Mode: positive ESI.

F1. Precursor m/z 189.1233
189.124[447] [C8H17N2O3+ (precursor)]
144.066[999] [C6H10NO3+ (loss of C2H7N)]
130.087[443] [C6H12NO2+ (loss of C2H5NO)]
129.102[545] [C6H13N2O+ (loss of C2H4O2)]
126.091[591] [C7H12NO+ (loss of CH5NO2)]
101.060[415] [C5H9O2+ (loss of C3H8N2O)]
100.076[425] [C5H10NO+ (loss of C3H7NO2)]
84.081[880] [C5H10N+]
72.081[659] [C4H10N+]
69.034[330] [C4H5O+]
Identity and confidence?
Tentatively N-alpha-acetyllysine, CC(=O)NC(CCCCN)C(=O)O (C8H16N2O3, [M+H]+). RT 19 s.
Candidates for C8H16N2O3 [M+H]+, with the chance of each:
- 0.69 N-alpha-acetyllysine, CC(=O)NC(CCCCN)C(=O)O
- 0.31 none of these

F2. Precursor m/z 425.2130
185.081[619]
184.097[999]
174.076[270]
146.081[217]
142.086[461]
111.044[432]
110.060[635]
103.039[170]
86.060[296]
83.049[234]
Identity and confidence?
Formula candidates: C17H33N2O10+, score 0.76. Under C17H33N2O10+: main product ions: 185.081 C9H13O4+, 184.097 C9H14NO3+, 174.076 C7H12NO4+, 146.081 C6H12NO3+, 142.086 C7H12NO2+, 111.044 C6H7O2+, 110.060 C6H8NO+, 103.039 C4H7O3+, 86.060 C4H8NO+, 83.049 C5H7O+. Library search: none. RT 27 s.

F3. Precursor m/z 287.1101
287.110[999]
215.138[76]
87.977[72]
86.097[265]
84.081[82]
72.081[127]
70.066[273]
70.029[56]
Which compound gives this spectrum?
By mass alone: 86.097 C5H12N+, 84.081 C5H10N+, 72.081 C4H10N+, 70.066 C4H8N+, 70.029 C3H4NO+. No formula scored well. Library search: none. RT 29 s.

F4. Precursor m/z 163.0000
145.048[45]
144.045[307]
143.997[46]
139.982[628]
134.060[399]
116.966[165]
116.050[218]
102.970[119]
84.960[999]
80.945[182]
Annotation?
Likely inorganic or metal-containing ion. RT 106 s.

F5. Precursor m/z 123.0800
123.080[999] [C8H11O+ (precursor)]
100.024[172]
95.085[372] [C7H11+ (loss of CO)]
95.049[158] [C6H7O+ (loss of C2H4)]
88.023[305]
81.070[243] [C6H9+ (loss of C2H2O)]
79.054[320] [C6H7+ (loss of C2H4O)]
79.018[465] [C5H3O+ (loss of C3H8)]
67.055[296] [C5H7+ (loss of C3H4O)]
56.965[212]
Identity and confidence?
Likely formula C8H10O ([M+H]+, ion C8H11O+). RT 144 s.

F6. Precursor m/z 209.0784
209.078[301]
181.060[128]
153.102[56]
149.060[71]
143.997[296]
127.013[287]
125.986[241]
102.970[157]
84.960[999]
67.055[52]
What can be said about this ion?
Tentative composition C9H14NaO4+. Another ion of the same compound would help confirm this. Much of the strong signal is not assigned to this ion. RT 144 s.

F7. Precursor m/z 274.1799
274.181[439] [C17H24NO2+ (precursor)]
250.939[79]
246.156[76]
232.928[224]
214.916[81]
150.092[999] [C9H12NO+]
131.168[63]
122.096[68] [C8H12N+]
83.086[125] [C6H11+]
68.879[61]
What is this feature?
Likely formula C17H23NO2 ([M+H]+, ion C17H24NO2+). RT 189 s.

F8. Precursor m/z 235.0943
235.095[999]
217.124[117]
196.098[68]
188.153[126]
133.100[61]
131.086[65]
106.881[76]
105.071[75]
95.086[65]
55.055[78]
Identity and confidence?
Composition C11H16NaO4+; not identified further. Another ion of the same compound would help confirm this. RT 204 s.

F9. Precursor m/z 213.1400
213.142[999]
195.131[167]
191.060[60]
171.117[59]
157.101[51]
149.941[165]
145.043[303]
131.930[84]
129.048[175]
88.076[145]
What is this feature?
By mass alone: 171.117 C13H15+, 157.101 C12H13+. No formula scored well. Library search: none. RT 216 s.

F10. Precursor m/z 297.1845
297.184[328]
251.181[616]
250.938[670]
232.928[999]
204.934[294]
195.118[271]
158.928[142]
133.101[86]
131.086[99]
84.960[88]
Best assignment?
Composition C20H25O2+; not identified further. This scan alone may not settle the call. Much of the strong signal is not assigned to this ion. RT 221 s.

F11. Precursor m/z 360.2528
360.255[96] [C22H34NO3+ (precursor)]
342.251[125]
341.247[276]
315.196[658] [C20H27O3+ (loss of C2H7N)]
297.185[999] [C20H25O2+ (loss of C2H9NO)]
269.190[293] [C19H25O+ (loss of C3H9NO2)]
251.179[78] [C19H23+]
249.164[75] [C19H21+]
199.148[70] [C15H19+]
195.118[68] [C15H15+]
Which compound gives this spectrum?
Tentative composition C22H34NO3+. RT 274 s.

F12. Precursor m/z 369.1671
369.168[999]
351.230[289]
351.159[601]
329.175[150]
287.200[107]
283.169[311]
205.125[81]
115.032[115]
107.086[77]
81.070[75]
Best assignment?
Composition C20H26NaO5+; not identified further. This scan alone may not settle the call. RT 277 s.

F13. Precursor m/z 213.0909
213.091[945] [C14H13O2+ (precursor)]
167.086[104] [C13H11+ (loss of CH2O2)]
149.940[35]
143.086[31]
135.044[999] [C8H7O2+ (loss of C6H6)]
121.028[92] [C7H5O2+ (loss of C7H8)]
107.049[402] [C7H7O+]
103.054[86] [C8H7+]
91.054[110] [C7H7+]
88.076[34]
Annotation?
Tentatively Pinosylvin, Oc1cc(O)cc(C=Cc2ccccc2)c1 (C14H12O2, [M+H]+). Likely class: Stilbenes. RT 281 s.
Candidates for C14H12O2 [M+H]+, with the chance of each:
- 0.61 Pinosylvin, Oc1cc(O)cc(C=Cc2ccccc2)c1
- 0.04 2-phenyl-2,3-dihydro-1-benzofuran-4-ol, Oc1cccc2c1CC(c1ccccc1)O2
- 0.35 none of these

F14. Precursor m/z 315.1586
315.159[226] [C19H23O4+ (precursor)]
297.186[161]
269.190[448]
269.155[89] [C18H21O2+ (loss of CH2O2)]
251.179[80]
227.142[65] [C16H19O+ (loss of C3H4O3)]
199.075[81] [C13H11O2+]
187.112[68] [C13H15O+]
187.075[999] [C12H11O2+]
147.080[82] [C10H11O+]
Which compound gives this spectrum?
Likely formula C19H22O4 ([M+H]+, ion C19H23O4+). RT 287 s.
Candidates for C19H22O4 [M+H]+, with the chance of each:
- 0.48 CC(=O)c1ccc2c(c1)C(=O)CC1C(C)(C(=O)O)CCCC21C
- 0.52 none of these

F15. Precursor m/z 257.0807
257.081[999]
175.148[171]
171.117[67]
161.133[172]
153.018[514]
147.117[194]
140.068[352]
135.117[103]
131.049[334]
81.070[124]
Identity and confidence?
Tentatively Pinocembrin, O=C1CC(c2ccccc2)Oc2cc(O)cc(O)c21 (C15H12O4, [M+H]+). RT 304 s.

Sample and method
Organism or sample type: Rattus norvegicus
Acquired on: Q Exactive
Preparation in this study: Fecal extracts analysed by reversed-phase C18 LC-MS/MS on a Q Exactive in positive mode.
This injection: treatment: prebiotic diet; material: feces; setting: chronic disruption of rhythms
Study: ONR Primary - Rat - fecal
Repository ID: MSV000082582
